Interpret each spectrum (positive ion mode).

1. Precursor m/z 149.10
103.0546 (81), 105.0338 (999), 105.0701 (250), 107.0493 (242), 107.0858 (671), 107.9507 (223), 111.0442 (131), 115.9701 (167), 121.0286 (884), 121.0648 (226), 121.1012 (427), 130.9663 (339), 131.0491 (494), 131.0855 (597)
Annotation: Unknown. Retention time: 2.0 min.

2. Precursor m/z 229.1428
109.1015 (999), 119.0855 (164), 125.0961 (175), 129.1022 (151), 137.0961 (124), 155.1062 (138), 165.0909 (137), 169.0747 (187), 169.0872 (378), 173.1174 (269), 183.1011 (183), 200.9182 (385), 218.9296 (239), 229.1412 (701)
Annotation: Fragments with one fitting formula: 173.1174 C9H17O3+, 137.0961 C9H13O+, 125.0961 C8H13O+, 109.1015 C8H13+. Retention time: 2.0 min.

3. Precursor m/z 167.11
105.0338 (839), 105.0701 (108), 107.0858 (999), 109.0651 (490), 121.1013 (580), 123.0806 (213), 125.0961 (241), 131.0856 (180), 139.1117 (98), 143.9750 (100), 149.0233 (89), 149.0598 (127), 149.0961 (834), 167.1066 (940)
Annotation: No annotation. Retention time: 2.0 min.

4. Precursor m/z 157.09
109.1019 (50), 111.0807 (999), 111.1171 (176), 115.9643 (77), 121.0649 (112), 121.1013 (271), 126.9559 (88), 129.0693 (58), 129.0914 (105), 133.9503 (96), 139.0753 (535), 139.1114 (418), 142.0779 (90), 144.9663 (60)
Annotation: No confident match or formula. Retention time: 2.0 min.

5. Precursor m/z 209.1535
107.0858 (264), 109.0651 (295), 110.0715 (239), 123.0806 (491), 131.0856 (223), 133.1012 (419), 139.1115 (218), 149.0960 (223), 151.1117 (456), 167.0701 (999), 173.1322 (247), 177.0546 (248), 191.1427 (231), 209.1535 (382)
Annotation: Fragments with one fitting formula: 151.1117 C10H15O+, 149.0960 C10H13O+, 139.1115 C9H15O+, 133.1012 C10H13+, 123.0806 C8H11O+, 109.0651 C7H9O+, 107.0858 C8H11+. Retention time: 2.0 min.

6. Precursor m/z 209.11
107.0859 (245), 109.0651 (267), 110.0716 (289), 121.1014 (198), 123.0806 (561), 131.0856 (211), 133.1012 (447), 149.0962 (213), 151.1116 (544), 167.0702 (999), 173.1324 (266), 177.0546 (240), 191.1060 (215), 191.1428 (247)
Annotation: Fragments with one fitting formula: 173.1324 C13H17+, 133.1012 C10H13+, 131.0856 C10H11+, 107.0859 C8H11+. Retention time: 2.0 min.

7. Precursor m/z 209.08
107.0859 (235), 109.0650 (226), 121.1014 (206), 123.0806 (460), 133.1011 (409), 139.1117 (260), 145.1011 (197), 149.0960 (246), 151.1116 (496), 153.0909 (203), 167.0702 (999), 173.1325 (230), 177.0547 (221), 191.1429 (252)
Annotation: Fragments with one fitting formula: 149.0960 C10H13O+, 133.1011 C10H13+, 123.0806 C8H11O+, 109.0650 C7H9O+, 107.0859 C8H11+. Retention time: 2.0 min.

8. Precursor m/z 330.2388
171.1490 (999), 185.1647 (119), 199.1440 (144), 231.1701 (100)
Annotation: Fragments with one fitting formula: 171.1490 C9H19N2O+. Retention time: 2.0 min.

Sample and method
Listed for the study as a whole: Homo sapiens, Felis catus
Acquired on: qExactive
Sample: extract: 70% methanol swab extract; method: C18 reversed phase, positive mode, QExactive, data-dependent MS/MS
Data set: Fermentation Festival Samples GNPS
Repository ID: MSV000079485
